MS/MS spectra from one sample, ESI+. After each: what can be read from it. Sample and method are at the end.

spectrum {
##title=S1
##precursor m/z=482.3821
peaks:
[430.3371 9.3]
[429.3350 36.8] C28H45O3+ (loss of 2 H2O + NH3)
[412.3270 33.0]
[411.3232 100.0] C28H43O2+ (loss of H9NO3)
[398.3108 9.5]
[397.3075 31.7] C27H41O2+ (loss of CH11NO3)
[380.3015 22.4]
[379.2957 71.0] C27H39O+
[361.2863 20.9]
[297.2198 7.7]
[295.2419 21.3]
[294.2260 7.9]
[293.2236 19.9]
[281.2245 20.0]
[271.2025 14.1]
[255.2100 9.0] C19H27+
[254.1988 7.9]
[253.1944 28.3] C19H25+
[251.1780 10.8] C19H23+
[241.1941 8.6] C18H25+
[227.1779 15.6] C17H23+
[225.1631 8.9] C17H21+
[213.1626 26.2] C16H21+
[211.1488 9.0] C16H19+
[201.1638 9.0] C15H21+
[199.1474 13.7] C15H19+
[185.1324 10.2] C14H17+
[184.0720 8.4]
[173.1322 10.3] C13H17+
[161.1327 10.2] C12H17+
[159.1168 18.9] C12H15+
[157.1214 13.9] C9H17O2+
[147.1171 14.7] C11H15+
[145.1019 16.2] C11H13+
[125.0957 15.0] C8H13O+
[107.0863 7.7] C8H11+
}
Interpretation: C28H52NO5+; most likely C28H48O5 as [M+NH4]+. No structure assigned. Class: Steroids and steroid derivatives. This scan alone may not settle the call. Estimated probability 0.90. Elutes at 6.0 min.
Possible structures for C28H48O5 [M+NH4]+ (probability): CC(CCC(C)C1CCC2C3C(O)CC4CC(O)CCC4(C)C3CC(O)C12C)C(C)C(=O)O: 0.04; CCC1C(O)C2C3CCC(C(C)CC(C)C(=O)O)C3(C)C(O)CC2C2(C)CCC(O)CC12C: 0.03; CCC1C2CC(O)CCC2(C)C2CC(O)C3(C)C(C(C)CC(C)C(=O)O)CCC3C2C1(C)O: 0.03; not listed: 0.90

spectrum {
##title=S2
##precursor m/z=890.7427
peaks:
[469.2727 1.5]
[459.3437 4.5] C29H47O4+
[458.3278 1.6]
[457.3283 8.3] C29H45O4+
[455.3926 3.4]
[454.3867 14.6] C27H52NO4+
[452.3713 2.8]
[419.3494 3.4]
[418.9948 1.5]
[418.3377 3.4]
[417.3345 9.0] C27H45O3+
[402.3448 4.7]
[401.3389 15.1] C27H45O2+
[400.3271 3.4]
[399.3243 9.3] C27H43O2+
[385.3307 3.6]
[384.3331 28.0]
[383.3284 100.0] C27H43O+
[382.3161 3.7]
[381.3135 11.1] C27H41O+
[367.3277 2.3]
[366.3211 18.9]
[365.3183 61.0] C27H41+
[364.3074 2.9]
[363.3035 8.2] C27H39+
[313.2691 2.1]
[271.2049 1.2]
[255.2079 2.5]
[245.1908 1.4]
[215.1788 1.1]
[213.1658 1.1]
[127.1113 3.1]
[109.1009 2.0]
}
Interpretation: Tentatively 5beta-cholestane-3alpha,7alpha,12alpha,26-tetrol, CC(CO)CCCC(C)C1CCC2C3C(O)CC4CC(O)CCC4(C)C3CC(O)C12C or a related isomer (C27H48O4, [2M+NH4]+). Another ion of the same compound would help confirm this. Estimated probability 0.65. Elutes at 5.8 min.

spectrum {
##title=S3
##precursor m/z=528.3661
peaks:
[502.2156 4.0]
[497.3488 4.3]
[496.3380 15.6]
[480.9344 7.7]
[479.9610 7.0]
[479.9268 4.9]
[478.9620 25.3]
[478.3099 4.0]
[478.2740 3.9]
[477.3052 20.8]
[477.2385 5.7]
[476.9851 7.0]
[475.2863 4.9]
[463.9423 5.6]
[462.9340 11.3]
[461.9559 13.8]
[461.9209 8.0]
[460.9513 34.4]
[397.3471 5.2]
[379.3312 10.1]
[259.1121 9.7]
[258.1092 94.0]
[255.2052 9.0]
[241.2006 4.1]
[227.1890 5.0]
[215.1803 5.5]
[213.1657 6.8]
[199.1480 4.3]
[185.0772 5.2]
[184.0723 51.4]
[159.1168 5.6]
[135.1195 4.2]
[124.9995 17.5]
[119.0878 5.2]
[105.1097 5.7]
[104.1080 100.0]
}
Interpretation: Losses from the precursor: CH4O to 496.3380. Low-mass fragments fit 159.1168 C12H15+, 104.1080 C5H14NO+. Elutes at 5.5 min.

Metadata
Source given for the study: animalia
Instrument: maXis
Preparation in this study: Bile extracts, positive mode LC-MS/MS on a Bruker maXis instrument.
Material: bile
Method: positive mode LC-MS/MS, maXis
Study: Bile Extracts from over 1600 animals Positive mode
Tags: Bile Acids, Animals, Bile Salts
